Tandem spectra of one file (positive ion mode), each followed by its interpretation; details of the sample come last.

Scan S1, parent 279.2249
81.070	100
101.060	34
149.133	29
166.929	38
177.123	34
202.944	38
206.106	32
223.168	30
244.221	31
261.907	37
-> No confident formula. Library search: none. RT = 354 s

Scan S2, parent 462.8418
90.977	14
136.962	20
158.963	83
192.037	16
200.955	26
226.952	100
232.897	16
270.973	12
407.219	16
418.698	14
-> Likely inorganic or metal-containing ion. This scan alone may not settle the call. RT = 592 s

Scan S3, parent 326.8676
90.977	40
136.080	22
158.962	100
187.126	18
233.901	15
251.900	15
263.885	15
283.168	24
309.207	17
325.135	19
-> Likely inorganic or metal-containing ion. This scan alone may not settle the call. RT = 542 s

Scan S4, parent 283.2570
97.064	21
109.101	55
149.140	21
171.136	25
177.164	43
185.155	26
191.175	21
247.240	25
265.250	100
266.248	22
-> No confident formula. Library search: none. RT = 462 s

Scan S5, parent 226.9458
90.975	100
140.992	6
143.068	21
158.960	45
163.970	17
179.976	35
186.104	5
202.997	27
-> Likely inorganic or metal-containing ion. This scan alone may not settle the call. RT = 557 s

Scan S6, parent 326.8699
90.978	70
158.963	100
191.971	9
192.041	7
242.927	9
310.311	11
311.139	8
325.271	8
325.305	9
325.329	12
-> Likely inorganic or metal-containing ion. This scan alone may not settle the call. RT = 590 s

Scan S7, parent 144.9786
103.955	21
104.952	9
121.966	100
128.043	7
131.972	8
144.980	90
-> Likely inorganic or metal-containing ion. This scan alone may not settle the call. RT = 550 s

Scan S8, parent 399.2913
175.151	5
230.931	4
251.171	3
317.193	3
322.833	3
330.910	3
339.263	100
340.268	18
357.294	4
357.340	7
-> Ion formula probably C24H40NaO3+. Another ion of the same compound would help confirm this. RT = 407 s.
Assigned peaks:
339.263 C22H36NaO+ (loss of C2H4O2)

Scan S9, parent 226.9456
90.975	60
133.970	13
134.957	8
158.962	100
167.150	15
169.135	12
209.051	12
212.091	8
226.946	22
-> Likely inorganic or metal-containing ion. This scan alone may not settle the call. RT = 584 s

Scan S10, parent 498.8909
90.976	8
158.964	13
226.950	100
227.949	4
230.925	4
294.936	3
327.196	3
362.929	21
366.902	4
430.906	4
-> Likely inorganic or metal-containing ion. RT = 596 s

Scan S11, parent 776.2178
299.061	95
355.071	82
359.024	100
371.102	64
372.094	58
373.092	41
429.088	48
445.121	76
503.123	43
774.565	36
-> No confident formula. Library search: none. RT = 539 s

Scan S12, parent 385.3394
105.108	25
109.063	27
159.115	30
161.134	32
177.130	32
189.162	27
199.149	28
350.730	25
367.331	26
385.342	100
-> Neutral losses: H2O to 367.331. No confident formula. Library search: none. RT = 477 s

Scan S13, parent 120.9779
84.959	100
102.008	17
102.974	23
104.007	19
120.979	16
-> Likely inorganic or metal-containing ion. This scan alone may not settle the call. RT = 361 s

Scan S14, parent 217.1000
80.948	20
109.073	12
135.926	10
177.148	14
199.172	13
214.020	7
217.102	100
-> Likely inorganic or metal-containing ion. This scan alone may not settle the call. RT = 577 s

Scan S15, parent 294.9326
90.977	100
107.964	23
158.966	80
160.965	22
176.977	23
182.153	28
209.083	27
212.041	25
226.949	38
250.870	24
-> Likely inorganic or metal-containing ion. RT = 589 s

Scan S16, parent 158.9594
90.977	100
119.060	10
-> Likely inorganic or metal-containing ion. This scan alone may not settle the call. RT = 546 s

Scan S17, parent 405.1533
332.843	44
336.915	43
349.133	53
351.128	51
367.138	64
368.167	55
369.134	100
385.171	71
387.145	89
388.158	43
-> Neutral losses: H2O to 387.145, 2 H2O to 369.134. No confident formula. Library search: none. RT = 348 s

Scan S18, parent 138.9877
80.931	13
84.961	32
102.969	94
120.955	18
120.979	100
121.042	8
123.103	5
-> Likely inorganic or metal-containing ion. This scan alone may not settle the call. RT = 355 s

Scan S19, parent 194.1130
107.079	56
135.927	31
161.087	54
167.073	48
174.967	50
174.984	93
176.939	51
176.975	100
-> Likely inorganic or metal-containing ion. This scan alone may not settle the call. RT = 356 s

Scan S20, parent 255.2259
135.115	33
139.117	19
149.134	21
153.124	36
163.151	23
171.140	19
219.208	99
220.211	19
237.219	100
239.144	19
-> No confident formula. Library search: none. RT = 430 s

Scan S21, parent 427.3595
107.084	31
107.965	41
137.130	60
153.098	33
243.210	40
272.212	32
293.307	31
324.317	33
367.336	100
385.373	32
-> Ion formula probably C29H47O2+. Some main peaks are unassigned, so the spectrum may be mixed. RT = 465 s

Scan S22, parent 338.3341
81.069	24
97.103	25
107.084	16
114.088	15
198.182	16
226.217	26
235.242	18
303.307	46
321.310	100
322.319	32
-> Neutral losses: NH3 to 321.310. No confident formula. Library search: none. RT = 503 s

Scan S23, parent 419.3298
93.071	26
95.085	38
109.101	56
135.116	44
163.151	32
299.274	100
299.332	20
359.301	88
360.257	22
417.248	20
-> Neutral losses: C3H9N to 360.257. Small ions: 93.071 C7H9+. No confident formula. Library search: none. RT = 384 s

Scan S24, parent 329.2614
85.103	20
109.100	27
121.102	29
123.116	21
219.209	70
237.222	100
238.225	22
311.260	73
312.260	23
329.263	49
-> Small ions: 121.102 C9H13+, 85.103 C6H13+. No confident formula. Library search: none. RT = 406 s

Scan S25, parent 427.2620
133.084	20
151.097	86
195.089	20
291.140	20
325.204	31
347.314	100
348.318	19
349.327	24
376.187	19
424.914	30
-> No confident formula. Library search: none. RT = 421 s

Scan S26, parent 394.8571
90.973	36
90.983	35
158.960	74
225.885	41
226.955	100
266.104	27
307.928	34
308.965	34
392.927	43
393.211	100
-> Likely inorganic or metal-containing ion. This scan alone may not settle the call. RT = 580 s

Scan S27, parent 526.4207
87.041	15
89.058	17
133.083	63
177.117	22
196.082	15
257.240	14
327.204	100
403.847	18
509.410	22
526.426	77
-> Ion formula probably C34H56NO3+. This scan alone may not settle the call. Some main peaks are unassigned, so the spectrum may be mixed. RT = 412 s

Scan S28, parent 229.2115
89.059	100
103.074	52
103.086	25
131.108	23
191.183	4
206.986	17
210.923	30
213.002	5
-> No confident formula. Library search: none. RT = 418 s

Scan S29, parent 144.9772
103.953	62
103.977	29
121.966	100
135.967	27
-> Likely inorganic or metal-containing ion. RT = 513 s

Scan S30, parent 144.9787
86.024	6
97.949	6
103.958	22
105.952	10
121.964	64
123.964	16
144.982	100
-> Likely inorganic or metal-containing ion. RT = 515 s

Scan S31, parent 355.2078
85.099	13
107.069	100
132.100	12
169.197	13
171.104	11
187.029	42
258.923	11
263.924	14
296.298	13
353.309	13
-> Small ions: 169.197 C12H25+, 107.069 C4H11O3+. No confident formula. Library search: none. RT = 363 s

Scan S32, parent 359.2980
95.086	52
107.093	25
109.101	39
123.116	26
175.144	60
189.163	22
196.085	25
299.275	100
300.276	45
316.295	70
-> Neutral losses: HNCO to 316.295, C2H4O2 to 299.275. Small ions: 95.086 C7H11+. No confident formula. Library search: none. RT = 408 s

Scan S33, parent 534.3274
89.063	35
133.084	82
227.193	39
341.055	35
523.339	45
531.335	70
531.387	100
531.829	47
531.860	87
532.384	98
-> No confident formula. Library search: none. RT = 388 s

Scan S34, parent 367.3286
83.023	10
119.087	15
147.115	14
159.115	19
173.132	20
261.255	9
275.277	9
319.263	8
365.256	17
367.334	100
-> Small ions: 83.023 C3H3N2O+. No confident formula. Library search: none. RT = 476 s

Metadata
Organism: Homo sapiens
Instrument: maXis
Run details: clinical group: healthy; material: facial skin swab; method: C18 reverse phase, ESI positive, maXis; extract: ethanol-water 1:1
Data set: Shiseido skin samples
